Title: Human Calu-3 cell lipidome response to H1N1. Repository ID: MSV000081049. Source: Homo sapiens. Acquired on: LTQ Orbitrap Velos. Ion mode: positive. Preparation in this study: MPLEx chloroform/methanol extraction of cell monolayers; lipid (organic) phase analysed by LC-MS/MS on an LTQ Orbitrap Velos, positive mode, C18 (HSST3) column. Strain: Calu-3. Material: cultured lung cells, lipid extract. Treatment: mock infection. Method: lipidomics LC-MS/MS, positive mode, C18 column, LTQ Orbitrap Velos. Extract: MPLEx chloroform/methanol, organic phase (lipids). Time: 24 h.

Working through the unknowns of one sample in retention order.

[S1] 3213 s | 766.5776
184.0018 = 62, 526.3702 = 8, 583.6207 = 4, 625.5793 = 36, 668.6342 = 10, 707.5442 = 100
Best ion formula, uncertain: C44H81NO7P+. This scan alone may not settle the call.

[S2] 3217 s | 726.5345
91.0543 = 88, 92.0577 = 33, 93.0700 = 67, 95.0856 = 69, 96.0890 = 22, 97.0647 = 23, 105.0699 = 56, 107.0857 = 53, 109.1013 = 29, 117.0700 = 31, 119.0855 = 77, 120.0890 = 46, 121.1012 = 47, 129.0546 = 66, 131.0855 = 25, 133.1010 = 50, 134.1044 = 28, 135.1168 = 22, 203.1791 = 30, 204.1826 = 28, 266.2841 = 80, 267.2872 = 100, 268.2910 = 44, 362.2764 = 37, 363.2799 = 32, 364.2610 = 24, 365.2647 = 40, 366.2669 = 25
Small ions: 135.1168 C10H15+, 133.1010 C10H13+, 131.0855 C10H11+, 121.1012 C9H13+, 119.0855 C9H11+, 117.0700 C9H9+, 109.1013 C8H13+, 107.0857 C8H11+, 105.0699 C8H9+, 95.0856 C7H11+, 93.0700 C7H9+, 91.0543 C7H7+. Often a marker: 91.0543 (benzyl or tropylium); isomers are possible.

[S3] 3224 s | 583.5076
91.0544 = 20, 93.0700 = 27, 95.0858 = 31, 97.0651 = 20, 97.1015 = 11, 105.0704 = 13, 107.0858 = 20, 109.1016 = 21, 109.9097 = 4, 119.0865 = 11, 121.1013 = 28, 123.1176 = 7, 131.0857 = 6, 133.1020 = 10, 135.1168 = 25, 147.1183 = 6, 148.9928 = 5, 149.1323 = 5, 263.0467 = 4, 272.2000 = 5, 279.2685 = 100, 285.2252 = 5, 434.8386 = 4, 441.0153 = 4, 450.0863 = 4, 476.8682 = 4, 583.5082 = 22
Best ion formula, uncertain: C39H67O3+. Confidence 0.51.
Peak assignments: m/z 91.0544 C7H7+ | m/z 93.0700 C7H9+ | m/z 95.0858 C7H11+ | m/z 97.0651 C6H9O+ | m/z 97.1015 C7H13+ | m/z 105.0704 C8H9+ | m/z 107.0858 C8H11+ | m/z 109.1016 C8H13+ | m/z 119.0865 C9H11+ | m/z 121.1013 C9H13+ | m/z 123.1176 C9H15+ | m/z 131.0857 C10H11+ | m/z 133.1020 C10H13+ | m/z 135.1168 C10H15+ | m/z 149.1323 C11H17+ | m/z 279.2685 C19H35O+ | m/z 583.5082 C39H67O3+ precursor

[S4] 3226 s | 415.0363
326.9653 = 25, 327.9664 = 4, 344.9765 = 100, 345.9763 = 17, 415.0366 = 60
Likely inorganic or metal-containing ion. Confidence 0.80.

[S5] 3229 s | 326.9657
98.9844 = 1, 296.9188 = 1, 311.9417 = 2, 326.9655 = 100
Likely inorganic or metal-containing ion. This scan alone may not settle the call. Confidence 0.77.

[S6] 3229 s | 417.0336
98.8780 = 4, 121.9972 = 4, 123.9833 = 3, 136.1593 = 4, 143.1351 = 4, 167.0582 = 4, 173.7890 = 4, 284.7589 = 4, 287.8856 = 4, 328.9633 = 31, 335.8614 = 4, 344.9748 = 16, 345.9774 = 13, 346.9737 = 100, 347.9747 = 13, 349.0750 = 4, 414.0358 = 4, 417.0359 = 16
Likely inorganic or metal-containing ion. Confidence 0.80.

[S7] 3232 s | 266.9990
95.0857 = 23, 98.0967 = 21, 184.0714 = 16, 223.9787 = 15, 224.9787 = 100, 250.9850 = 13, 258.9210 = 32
Likely inorganic or metal-containing ion. Confidence 0.80.

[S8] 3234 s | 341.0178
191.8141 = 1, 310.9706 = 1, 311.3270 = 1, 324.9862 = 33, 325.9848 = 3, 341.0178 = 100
Likely inorganic or metal-containing ion. Confidence 0.65.

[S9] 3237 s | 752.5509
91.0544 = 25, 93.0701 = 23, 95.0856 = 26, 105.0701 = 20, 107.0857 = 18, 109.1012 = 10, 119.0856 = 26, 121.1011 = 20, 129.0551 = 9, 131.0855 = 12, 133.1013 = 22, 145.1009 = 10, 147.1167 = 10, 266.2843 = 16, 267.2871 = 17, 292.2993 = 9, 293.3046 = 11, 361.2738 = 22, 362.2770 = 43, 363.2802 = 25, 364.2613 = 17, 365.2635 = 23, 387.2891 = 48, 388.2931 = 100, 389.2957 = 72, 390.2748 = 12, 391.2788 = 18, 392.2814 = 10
Small ions: 147.1167 C11H15+, 145.1009 C11H13+, 133.1013 C10H13+, 131.0855 C10H11+, 129.0551 C6H9O3+, 121.1011 C9H13+, 119.0856 C9H11+, 109.1012 C8H13+, 107.0857 C8H11+, 105.0701 C8H9+, 95.0856 C7H11+, 93.0701 C7H9+, 91.0544 C7H7+. Often a marker: 91.0544 (benzyl or tropylium); isomers are possible.

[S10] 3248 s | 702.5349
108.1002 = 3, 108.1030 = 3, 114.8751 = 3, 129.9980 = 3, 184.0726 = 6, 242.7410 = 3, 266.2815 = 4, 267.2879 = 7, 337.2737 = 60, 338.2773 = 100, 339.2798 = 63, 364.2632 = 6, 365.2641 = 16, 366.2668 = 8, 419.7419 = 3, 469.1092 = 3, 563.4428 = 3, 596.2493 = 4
Best ion formula, uncertain: C39H75NO7P+. Likely class: Glycerophospholipids. The selected precursor is its M+2 isotope peak. Confidence 0.89.

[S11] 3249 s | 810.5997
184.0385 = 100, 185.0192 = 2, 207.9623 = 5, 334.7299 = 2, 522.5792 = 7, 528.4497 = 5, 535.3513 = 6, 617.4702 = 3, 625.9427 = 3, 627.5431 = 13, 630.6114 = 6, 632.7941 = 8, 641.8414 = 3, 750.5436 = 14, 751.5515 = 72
Likely formula C46H84NO8P ([M+H]+, ion C46H85NO8P+). Likely class: Glycerophospholipids. Confidence 0.71.
Peak assignments: m/z 184.0385 C11H6NO2+ | m/z 750.5436 C43H77NO7P+ | m/z 751.5515 C43H78NO7P+•

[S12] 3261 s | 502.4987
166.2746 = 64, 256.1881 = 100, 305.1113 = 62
Best ion formula, uncertain: C34H64NO+. This ion alone may not settle the call.

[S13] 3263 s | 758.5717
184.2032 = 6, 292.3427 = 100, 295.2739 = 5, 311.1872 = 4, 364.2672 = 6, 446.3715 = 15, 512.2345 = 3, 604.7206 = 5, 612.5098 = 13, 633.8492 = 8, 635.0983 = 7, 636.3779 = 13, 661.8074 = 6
The ion is C42H81NO8P+. This scan alone may not settle the call.

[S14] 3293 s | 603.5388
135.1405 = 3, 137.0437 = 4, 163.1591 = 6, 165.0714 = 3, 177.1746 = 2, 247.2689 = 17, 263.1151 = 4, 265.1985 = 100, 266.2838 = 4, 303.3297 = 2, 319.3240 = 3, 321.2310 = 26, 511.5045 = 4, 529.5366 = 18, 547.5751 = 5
The ion is C39H71O4+. This scan alone may not settle the call.

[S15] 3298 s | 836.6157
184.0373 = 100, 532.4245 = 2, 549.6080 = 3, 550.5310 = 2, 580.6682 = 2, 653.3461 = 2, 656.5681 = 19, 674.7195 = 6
Tentatively the lipid PC 40:5 (C48H86NO8P, [M+H]+). Confidence 0.55.
Peak assignments: m/z 184.0373 C4H11NO5P+

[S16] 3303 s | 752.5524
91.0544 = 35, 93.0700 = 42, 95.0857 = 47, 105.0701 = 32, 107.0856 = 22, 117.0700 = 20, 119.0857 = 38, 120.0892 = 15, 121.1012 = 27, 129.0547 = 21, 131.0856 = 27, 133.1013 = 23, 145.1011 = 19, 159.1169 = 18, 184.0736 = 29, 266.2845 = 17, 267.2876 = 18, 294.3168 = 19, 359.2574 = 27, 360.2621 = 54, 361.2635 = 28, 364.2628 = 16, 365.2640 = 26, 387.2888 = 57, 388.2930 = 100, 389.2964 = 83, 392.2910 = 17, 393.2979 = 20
Small ions: 159.1169 C12H15+, 145.1011 C11H13+, 133.1013 C10H13+, 131.0856 C10H11+, 121.1012 C9H13+, 119.0857 C9H11+, 117.0700 C9H9+, 107.0856 C8H11+, 105.0701 C8H9+, 95.0857 C7H11+, 93.0700 C7H9+, 91.0544 C7H7+. Often a marker: 91.0544 (benzyl or tropylium); isomers are possible.

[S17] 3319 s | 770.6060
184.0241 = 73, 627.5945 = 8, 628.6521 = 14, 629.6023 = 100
Best ion formula, uncertain: C44H85NO7P+. Likely class: Glycerophospholipids. Confidence 0.72.
Peak assignments: m/z 629.6023 C39H82O3P+

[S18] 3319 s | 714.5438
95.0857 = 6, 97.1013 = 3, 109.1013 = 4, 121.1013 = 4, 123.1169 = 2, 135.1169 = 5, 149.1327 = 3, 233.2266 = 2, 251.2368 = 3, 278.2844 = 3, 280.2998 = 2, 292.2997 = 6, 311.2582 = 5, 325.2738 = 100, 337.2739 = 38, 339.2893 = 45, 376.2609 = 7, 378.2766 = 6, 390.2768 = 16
Likely formula C40H76NO7P ([M+H]+, ion C40H77NO7P+). Likely class: Glycerophospholipids. Confidence 0.99.
Peak assignments: m/z 95.0857 C7H11+ | m/z 109.1013 C8H13+ | m/z 135.1169 C10H15+ | m/z 292.2997 C20H38N+ | m/z 311.2582 C19H35O3+ | m/z 325.2738 C20H37O3+ | m/z 337.2739 C21H37O3+ | m/z 339.2893 C21H39O3+ | m/z 376.2609 C19H39NO4P+ | m/z 378.2766 C19H41NO4P+ | m/z 390.2768 C20H41NO4P+

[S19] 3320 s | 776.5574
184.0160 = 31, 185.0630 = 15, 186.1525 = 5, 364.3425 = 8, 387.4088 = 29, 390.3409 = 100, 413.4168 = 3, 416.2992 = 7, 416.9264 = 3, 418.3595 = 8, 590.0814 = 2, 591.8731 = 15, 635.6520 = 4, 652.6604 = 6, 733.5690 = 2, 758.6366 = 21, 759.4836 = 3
Best ion formula, uncertain: C45H79NO7P+. This scan alone may not settle the call. Confidence 0.75.
Peak assignments: m/z 184.0160 C7H7NO3P+
